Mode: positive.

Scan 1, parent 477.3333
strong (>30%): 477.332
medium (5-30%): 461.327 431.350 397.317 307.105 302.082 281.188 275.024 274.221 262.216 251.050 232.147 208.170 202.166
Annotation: Composition C30H46NaO3+; not identified further. This ion alone may not settle the call. Observed at 7.6 min.

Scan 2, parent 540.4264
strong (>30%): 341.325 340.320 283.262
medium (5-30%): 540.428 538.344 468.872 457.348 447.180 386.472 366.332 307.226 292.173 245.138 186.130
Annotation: Tentative composition C31H58NO6+. Observed at 7.5 min.
Peak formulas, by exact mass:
245.138 = C12H21O5+
283.262 = C18H35O2+
307.226 = C19H31O3+
340.320 = C21H42NO2+
540.428 = precursor

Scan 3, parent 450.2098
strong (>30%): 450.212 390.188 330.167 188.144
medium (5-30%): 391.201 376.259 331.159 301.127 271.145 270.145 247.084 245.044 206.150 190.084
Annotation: Mass differences fit C2H4O2 to 390.188, C6H12O6 to 270.145. Formula candidates: C21H33NNaO8+ (score 0.11, explains 71%). Observed at 5.4 min.

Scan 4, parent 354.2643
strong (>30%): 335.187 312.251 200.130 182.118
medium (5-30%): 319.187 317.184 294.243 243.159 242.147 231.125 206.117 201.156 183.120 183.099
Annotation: Composition C20H36NO4+; not identified further. Observed at 6.6 min.

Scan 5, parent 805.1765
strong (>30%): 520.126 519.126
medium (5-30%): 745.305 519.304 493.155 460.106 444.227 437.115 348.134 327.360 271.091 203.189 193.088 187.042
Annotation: Tentative composition C41H34NaO16+. A better scan would help confirm this. Observed at 5.2 min.
Peak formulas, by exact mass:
520.126 = C33H21NaO5+•

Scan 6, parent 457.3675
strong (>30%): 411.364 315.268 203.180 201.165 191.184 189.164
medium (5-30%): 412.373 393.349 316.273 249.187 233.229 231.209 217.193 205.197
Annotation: Composition C30H49O3+; not identified further. A better scan would help confirm this. Observed at 7.9 min.

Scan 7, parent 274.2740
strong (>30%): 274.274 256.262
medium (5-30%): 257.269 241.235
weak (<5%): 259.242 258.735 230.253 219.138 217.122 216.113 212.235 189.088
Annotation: Likely formula C16H35NO2 ([M+H]+, ion C16H36NO2+). A better scan would help confirm this. Observed at 5.3 min.
Ranked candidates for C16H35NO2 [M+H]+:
Lauryldiethanolamine, CCCCCCCCCCCCN(CCO)CCO: 16%
none of these: 84%
Peak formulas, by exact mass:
256.262 = C16H34NO+ (loss of H2O)
274.274 = precursor

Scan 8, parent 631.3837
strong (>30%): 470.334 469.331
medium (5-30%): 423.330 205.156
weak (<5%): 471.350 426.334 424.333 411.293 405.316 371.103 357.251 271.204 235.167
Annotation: Tentative composition C36H55O9+. A better scan would help confirm this. Observed at 5.7 min.
Peak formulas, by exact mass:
405.316 = C29H41O+
411.293 = C20H43O8+
423.330 = C22H47O7+
469.331 = C30H45O4+ (loss of C6H10O5)

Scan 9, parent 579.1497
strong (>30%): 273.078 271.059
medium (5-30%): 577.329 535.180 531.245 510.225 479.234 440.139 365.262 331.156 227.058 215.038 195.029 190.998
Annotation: Tentative composition C30H27O12+. Observed at 4.5 min.
Peak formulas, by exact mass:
195.029 = C9H7O5+
271.059 = C15H11O5+

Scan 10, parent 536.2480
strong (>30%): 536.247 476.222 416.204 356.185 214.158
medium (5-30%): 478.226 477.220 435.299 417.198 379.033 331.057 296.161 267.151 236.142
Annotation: Tentative composition C25H39NNaO10+. A better scan would help confirm this. Observed at 5.7 min.

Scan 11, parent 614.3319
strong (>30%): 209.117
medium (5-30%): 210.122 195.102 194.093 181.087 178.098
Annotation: Likely formula C34H44O9 ([M+NH4]+, ion C34H48NO9+). Observed at 7.6 min.
Ranked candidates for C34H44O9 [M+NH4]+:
CC=Cc1cc(OC)c(OC(C)Cc2cc(OC)c(OC(C)Cc3cc(OC)c(OC)c(OC)c3)c(OC)c2)c(OC)c1: 45%
none of these: 55%
Peak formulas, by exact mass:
194.093 = C11H14O3+•
195.102 = C11H15O3+
209.117 = C12H17O3+

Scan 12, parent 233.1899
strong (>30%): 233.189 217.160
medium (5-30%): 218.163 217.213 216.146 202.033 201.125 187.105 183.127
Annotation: Composition C16H25O+; not identified further. A better scan would help confirm this. Observed at 7.2 min.

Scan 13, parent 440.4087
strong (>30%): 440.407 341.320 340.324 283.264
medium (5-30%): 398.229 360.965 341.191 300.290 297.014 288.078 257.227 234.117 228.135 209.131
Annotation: Composition C27H54NO3+; not identified further. A better scan would help confirm this. Observed at 7.4 min.

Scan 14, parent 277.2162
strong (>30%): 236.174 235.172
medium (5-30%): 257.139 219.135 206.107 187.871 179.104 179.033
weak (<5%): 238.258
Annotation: Composition C18H29O2+; not identified further. A better scan would help confirm this. Much of the strong signal is not assigned to this ion. Observed at 6.8 min.

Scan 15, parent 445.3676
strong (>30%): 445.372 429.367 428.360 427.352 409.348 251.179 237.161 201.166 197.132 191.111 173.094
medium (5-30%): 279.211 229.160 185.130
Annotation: Tentative composition C29H49O3+. Much of the strong signal is not assigned to this ion. Observed at 7.2 min.

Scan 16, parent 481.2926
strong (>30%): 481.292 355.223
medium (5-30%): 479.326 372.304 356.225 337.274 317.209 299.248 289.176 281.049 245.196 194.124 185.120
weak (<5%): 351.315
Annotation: Likely formula C28H42O5 ([M+Na]+, ion C28H42NaO5+). Class: Prenol lipids. A better scan would help confirm this. Observed at 8.0 min.
Ranked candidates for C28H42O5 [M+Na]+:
Chaxine B, CC(C)C(C)C=CC(C)C1CCC2C(=CC(=O)OC3(C)CCC(O)CC3=O)C(=O)CCC21C: 29%
CC(C)C(C)C=CC(C)C1CCC2C(=CC(=O)OC3CCC(C)(O)C(=O)C3)C(=O)CCC21C: 4%
none of these: 67%
Peak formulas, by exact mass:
337.274 = C21H37O3+ (loss of C7H5NaO2)
355.223 = C21H32NaO3+ (loss of C7H10O2)
481.292 = precursor

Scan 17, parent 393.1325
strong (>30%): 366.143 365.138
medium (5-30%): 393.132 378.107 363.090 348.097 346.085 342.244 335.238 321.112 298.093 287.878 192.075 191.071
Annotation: Likely formula C23H20O6 ([M+H]+, ion C23H21O6+). Class: Isoflavonoids. Observed at 5.8 min.
Ranked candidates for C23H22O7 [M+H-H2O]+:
[IIN-based: Match], C=C(C)C1Cc2c(ccc3c2OC2COc4cc(OC)c(OC)cc4C2(O)C3=O)O1: 19%
Tephrosin, COc1cc2c(cc1OC)C1(O)C(=O)c3ccc4c(c3OC1CO2)C=CC(C)(C)O4: 10%
Sarcolobine, COc1cc2c(cc1OC)C1(O)C(=O)c3ccc4c(c3OC1CO2)C1C(O4)C1(C)C: 9%
COc1cc2c(cc1OC)C1(O)C(=O)c3ccc4oc(C(C)C)cc4c3OC1CO2: 3%
none of these: 59%
Peak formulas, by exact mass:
191.071 = C11H11O3+
321.112 = C20H17O4+ (loss of C3H4O2)
346.085 = C21H14O5+•
365.138 = C22H21O5+ (loss of CO)
393.132 = precursor

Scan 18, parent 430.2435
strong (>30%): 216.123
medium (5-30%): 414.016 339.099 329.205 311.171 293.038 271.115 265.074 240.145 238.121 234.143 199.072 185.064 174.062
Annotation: Tentatively COC(=O)CCC(=O)OCCN1C(C)(C)CC(OC(=O)CCC(=O)OC)CC1(C)C (C21H35NO8, [M+H]+). A better scan would help confirm this. Observed at 3.3 min.
Ranked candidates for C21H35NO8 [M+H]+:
COC(=O)CCC(=O)OCCN1C(C)(C)CC(OC(=O)CCC(=O)OC)CC1(C)C: 59%
none of these: 41%
Peak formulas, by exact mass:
185.064 = C5H13O7+
216.123 = C10H18NO4+
238.121 = C13H18O4+•
240.145 = C9H22NO6+ (loss of C12H14O2)
311.171 = C13H27O8+ (loss of C8H9N)

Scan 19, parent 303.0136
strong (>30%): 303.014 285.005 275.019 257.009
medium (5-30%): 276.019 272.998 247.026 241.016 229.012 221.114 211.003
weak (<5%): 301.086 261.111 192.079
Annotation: Tentatively Ellagic acid, O=c1oc2c(O)c(O)cc3c(=O)oc4c(O)c(O)cc1c4c23 (C14H6O8, [M+H]+). Observed at 3.2 min.

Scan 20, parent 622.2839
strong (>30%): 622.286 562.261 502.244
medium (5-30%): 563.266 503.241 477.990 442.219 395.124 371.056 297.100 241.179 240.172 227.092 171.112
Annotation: Tentative composition C29H45NNaO12+. A better scan would help confirm this. Observed at 5.9 min.
Peak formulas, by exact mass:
227.092 = C11H15O5+
240.172 = C15H23NNa+
241.179 = C14H25O3+
371.056 = C13H16NaO11+
442.219 = C23H33NNaO6+ (loss of C6H12O6)
502.244 = C27H36NO8+ (loss of C2H9NaO4)
562.261 = C27H41NNaO10+ (loss of C2H4O2)
622.286 = precursor

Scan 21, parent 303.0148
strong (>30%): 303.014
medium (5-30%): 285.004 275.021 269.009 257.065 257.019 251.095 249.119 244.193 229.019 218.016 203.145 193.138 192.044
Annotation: Composition C14H7O8+; not identified further. A better scan would help confirm this. Much of the strong signal is not assigned to this ion. Observed at 3.2 min.

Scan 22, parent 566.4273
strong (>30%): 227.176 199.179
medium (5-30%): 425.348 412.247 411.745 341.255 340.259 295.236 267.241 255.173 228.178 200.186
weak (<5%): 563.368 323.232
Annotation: [M+H]+ of C30H55N5O5; a weak lead is Viscumamide, CCC(C)C1NC(=O)C(CC(C)C)NC(=O)C(C(C)CC)NC(=O)C(CC(C)C)NC(=O)C(CC(C)C)NC1=O or something close to it. Class: Carboxylic acids and derivatives. Observed at 6.7 min.
Ranked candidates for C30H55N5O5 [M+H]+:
CC(C)CC1NC(=O)C(CC(C)C)NC(=O)C(CC(C)C)NC(=O)C(CC(C)C)NC(=O)C(CC(C)C)NC1=O: 19%
Viscumamide, CCC(C)C1NC(=O)C(CC(C)C)NC(=O)C(C(C)CC)NC(=O)C(CC(C)C)NC(=O)C(CC(C)C)NC1=O: 13%
Clavatustide C, CCC(C)C1NC(=O)C(CC(C)C)NC(=O)C(CC(C)C)NC(=O)C(CC(C)C)NC(=O)C(C(C)CC)NC1=O: 7%
Cyclo-(L-Ile-Leu-Leu-Leu-Leu), CCC(C)C1NC(=O)C(CC(C)C)NC(=O)C(CC(C)C)NC(=O)C(CC(C)C)NC(=O)C(CC(C)C)NC1=O: 7%
none of these: 54%
Peak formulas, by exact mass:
200.186 = C9H22N5+
227.176 = C12H23N2O2+
295.236 = C15H29N5O+•
340.259 = C18H34N3O3+
341.255 = C17H33N4O3+
425.348 = C23H45N4O3+ (loss of C7H11NO2)

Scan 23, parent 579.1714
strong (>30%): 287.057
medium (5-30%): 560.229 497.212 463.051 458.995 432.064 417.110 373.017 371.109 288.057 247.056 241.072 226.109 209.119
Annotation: Composition C27H31O14+; not identified further. Observed at 3.3 min.

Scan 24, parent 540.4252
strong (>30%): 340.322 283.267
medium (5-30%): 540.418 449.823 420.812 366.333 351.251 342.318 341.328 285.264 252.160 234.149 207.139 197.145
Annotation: Tentative composition C31H58NO6+. Observed at 7.5 min.
Peak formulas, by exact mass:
234.149 = C14H20NO2+
252.160 = C14H22NO3+
340.322 = C21H42NO2+
351.251 = C21H35O4+ (loss of C10H23NO2)

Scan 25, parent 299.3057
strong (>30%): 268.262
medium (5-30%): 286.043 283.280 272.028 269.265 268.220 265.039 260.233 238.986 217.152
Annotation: Tentative composition C18H39N2O+. A better scan would help confirm this. Observed at 6.0 min.

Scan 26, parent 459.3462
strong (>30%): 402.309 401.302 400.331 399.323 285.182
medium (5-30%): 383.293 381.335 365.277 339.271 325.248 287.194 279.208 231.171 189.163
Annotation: Tentative composition C29H47O4+. Observed at 6.0 min.

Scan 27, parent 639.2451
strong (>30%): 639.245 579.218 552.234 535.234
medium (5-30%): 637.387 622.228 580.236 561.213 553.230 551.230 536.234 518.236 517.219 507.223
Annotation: Composition C35H35N4O8+; not identified further. A better scan would help confirm this. Observed at 7.4 min.

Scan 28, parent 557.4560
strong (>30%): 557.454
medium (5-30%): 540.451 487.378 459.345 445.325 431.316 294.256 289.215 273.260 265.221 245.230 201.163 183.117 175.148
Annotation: Tentative composition C36H61O4+. Observed at 6.6 min.

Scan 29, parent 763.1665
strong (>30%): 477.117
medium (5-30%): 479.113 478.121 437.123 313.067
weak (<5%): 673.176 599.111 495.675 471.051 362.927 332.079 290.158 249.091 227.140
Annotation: Tentative composition C32H36NaO20+. Observed at 4.8 min.
Peak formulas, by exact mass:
227.140 = C14H20NaO+
249.091 = C17H13O2+
313.067 = C15H14NaO6+
362.927 = C4H4NaO18+
437.123 = C24H21O8+
471.051 = C20H16NaO12+
479.113 = C29H19O7+
599.111 = C21H27O20+ (loss of C11H9Na)

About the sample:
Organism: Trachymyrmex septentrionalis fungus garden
Mass spectrometer: maXis
Material: fungus garden
Method: C18 reversed phase, ESI, maXis Q-TOF
Extract: dichloromethane/methanol
Dataset: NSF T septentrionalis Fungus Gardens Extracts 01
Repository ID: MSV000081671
